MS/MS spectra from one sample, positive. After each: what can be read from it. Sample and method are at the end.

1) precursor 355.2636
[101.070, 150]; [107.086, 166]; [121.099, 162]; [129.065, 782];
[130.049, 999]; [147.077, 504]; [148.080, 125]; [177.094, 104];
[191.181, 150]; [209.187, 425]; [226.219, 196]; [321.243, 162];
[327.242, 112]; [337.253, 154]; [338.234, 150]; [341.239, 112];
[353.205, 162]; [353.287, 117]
Best ion formula, uncertain: C24H35O2+. The call may need more than this one scan. Some main peaks are unassigned, so the spectrum may be mixed. tR 5.2 min.

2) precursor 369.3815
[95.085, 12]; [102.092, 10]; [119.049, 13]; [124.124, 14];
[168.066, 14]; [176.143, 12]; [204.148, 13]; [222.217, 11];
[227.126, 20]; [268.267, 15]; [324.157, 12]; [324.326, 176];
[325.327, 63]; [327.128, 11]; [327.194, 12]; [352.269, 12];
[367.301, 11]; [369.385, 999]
Likely Stearamidopropyl dimethylamine, CCCCCCCCCCCCCCCCCC(=O)NCCCN(C)C or a close isomer (C23H48N2O, [M+H]+). Class: Fatty Acyls. A better scan would help confirm this. Confidence 0.76. tR 6.4 min.
Peak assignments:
369.385 = C23H49N2O+ precursor
324.326 = C21H42NO+
102.092 = C5H12NO+
95.085 = C7H11+
Chance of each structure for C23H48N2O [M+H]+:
Stearamidopropyl dimethylamine, CCCCCCCCCCCCCCCCCC(=O)NCCCN(C)C: 0.76
other: 0.24

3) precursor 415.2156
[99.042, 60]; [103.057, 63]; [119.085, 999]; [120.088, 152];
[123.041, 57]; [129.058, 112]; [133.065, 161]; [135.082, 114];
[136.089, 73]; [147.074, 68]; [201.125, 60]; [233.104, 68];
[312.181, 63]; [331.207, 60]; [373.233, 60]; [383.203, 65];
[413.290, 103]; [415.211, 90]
Best ion formula, uncertain: C22H28FN4O3+. A better scan would help confirm this. Confidence 0.74. tR 5.1 min.
Peak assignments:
415.211 = C22H28FN4O3+ precursor
383.203 = C21H27N4O3+
147.074 = C5H11N2O3+
135.082 = C6H12FO2+

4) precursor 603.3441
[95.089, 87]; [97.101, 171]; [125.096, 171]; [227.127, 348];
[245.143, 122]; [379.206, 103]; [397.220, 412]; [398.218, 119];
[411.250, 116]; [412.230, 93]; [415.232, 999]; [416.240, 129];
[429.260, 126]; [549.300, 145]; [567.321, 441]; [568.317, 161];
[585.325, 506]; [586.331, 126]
Best ion formula, uncertain: C30H51O12+. tR 5.2 min.
Peak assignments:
585.325 = C30H49O11+
549.300 = C30H45O9+
415.232 = C21H35O8+
397.220 = C21H33O7+
379.206 = C21H31O6+
227.127 = C12H19O4+
125.096 = C8H13O+
97.101 = C7H13+

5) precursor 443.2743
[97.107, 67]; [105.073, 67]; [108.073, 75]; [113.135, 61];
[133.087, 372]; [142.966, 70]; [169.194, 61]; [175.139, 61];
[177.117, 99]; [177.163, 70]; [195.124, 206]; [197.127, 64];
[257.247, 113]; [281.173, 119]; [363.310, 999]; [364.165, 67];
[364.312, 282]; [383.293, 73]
[M+H]+ of C20H43O8P; a weak lead is CCCCCCCCCCCCOCCOCCOCCOCCOP(=O)(O)O or something close to it. A better scan would help confirm this. Confidence 0.59. tR 6.3 min.
Peak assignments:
363.310 = C20H43O5+
257.247 = C16H33O2+
177.163 = C13H21+
169.194 = C12H25+
133.087 = C6H13O3+
Chance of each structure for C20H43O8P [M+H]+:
CCCCCCCCCCCCOCCOCCOCCOCCOP(=O)(O)O: 0.59
other: 0.41

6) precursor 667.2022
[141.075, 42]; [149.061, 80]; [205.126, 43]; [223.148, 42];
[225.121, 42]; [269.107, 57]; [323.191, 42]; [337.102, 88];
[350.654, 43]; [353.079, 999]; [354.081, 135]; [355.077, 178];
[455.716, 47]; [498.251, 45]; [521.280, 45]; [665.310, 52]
Best ion formula, uncertain: C32H36NaO14+. A better scan would help confirm this. Confidence 0.79. tR 5.3 min.
Peak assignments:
225.121 = C14H18NaO+
223.148 = C17H19+

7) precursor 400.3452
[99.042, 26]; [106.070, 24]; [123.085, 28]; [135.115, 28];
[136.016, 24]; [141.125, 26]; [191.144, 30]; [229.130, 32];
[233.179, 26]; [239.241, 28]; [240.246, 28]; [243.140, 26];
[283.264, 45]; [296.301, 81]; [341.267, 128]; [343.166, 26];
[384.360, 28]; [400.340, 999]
Best ion formula, uncertain: C23H46NO4+. tR 5.9 min.

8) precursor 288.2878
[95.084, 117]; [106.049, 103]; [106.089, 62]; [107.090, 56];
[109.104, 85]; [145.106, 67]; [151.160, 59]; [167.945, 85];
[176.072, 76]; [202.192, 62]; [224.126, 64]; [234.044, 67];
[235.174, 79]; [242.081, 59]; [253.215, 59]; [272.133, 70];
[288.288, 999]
Best ion formula, uncertain: C17H38NO2+. A better scan would help confirm this. tR 4.6 min.

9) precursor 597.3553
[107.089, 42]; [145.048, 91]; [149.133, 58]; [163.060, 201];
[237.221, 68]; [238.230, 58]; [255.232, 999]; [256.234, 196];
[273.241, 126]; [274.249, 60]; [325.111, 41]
Ion C28H53O13+, likely [M+H]+ of C28H52O13; structure open. Confidence 0.71. tR 4.4 min.
Peak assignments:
325.111 = C12H21O10+
273.241 = C16H33O3+
255.232 = C16H31O2+
237.221 = C16H29O+
163.060 = C6H11O5+
149.133 = C11H17+
145.048 = C6H9O4+

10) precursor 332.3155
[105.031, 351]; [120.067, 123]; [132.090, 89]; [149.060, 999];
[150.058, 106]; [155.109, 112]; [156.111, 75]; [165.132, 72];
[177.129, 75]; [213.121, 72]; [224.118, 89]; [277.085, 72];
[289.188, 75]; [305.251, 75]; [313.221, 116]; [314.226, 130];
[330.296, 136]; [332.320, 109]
Best ion formula, uncertain: C19H42NO3+. A better scan would help confirm this. tR 5.3 min.

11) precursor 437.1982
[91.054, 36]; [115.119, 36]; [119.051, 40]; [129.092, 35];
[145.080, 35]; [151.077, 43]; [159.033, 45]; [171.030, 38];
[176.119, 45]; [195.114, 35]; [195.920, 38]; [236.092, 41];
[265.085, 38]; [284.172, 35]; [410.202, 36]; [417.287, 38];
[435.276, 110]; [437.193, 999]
Best ion formula, uncertain: C22H27FN4NaO3+. Another ion of the same compound would help confirm this. Confidence 0.64. tR 5.1 min.
Peak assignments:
437.193 = C22H27FN4NaO3+ precursor
151.077 = C6H12FO3+
119.051 = C5H8FO2+

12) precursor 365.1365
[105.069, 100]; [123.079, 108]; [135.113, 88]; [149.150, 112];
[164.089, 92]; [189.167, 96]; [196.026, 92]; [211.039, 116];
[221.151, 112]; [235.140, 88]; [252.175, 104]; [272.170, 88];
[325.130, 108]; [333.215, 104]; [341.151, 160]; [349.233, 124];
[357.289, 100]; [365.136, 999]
The ion is C20H22NaO5+. Another ion of the same compound would help confirm this. tR 5.8 min.

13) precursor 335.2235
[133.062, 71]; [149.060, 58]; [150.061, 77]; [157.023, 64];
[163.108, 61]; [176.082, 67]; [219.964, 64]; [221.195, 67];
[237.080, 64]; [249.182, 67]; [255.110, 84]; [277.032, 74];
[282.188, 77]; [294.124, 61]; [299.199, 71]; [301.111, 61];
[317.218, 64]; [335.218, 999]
Best ion formula, uncertain: C20H31O4+. A better scan would help confirm this. tR 5.2 min.

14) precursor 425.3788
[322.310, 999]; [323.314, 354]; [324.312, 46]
[M+H]+ of C25H48N2O3; a weak lead is CCCCCCCCC=CCCCCCCCC(=O)NCCC[N+](C)(C)CC(=O)[O-] or something close to it. Confidence 0.66. tR 5.9 min.
Peak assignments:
322.310 = C21H40NO+
Chance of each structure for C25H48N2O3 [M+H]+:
CCCCCCCCC=CCCCCCCCC(=O)NCCC[N+](C)(C)CC(=O)[O-]: 0.66
other: 0.34

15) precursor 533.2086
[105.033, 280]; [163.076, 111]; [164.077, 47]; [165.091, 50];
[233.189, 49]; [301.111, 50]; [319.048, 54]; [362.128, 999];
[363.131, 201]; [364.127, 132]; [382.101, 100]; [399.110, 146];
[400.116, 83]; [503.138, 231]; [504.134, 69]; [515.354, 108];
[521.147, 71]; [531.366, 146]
[M+H]+ of C26H25FN8O4, probably C#CCN(Cc1cc2c(=O)[nH]c(C)nc2cc1C)c1ccc(C(=O)NC(CCc2nn[nH]n2)C(=O)O)c(F)c1. Class: Benzene and substituted derivatives. Confidence 0.77. tR 6.0 min.
Chance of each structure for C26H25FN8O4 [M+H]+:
C#CCN(Cc1cc2c(=O)[nH]c(C)nc2cc1C)c1ccc(C(=O)NC(CCc2nn[nH]n2)C(=O)O)c(F)c1: 0.77
other: 0.23

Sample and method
Source: Homo sapiens
Instrument: maXis
Sample: material: skin swab
Study: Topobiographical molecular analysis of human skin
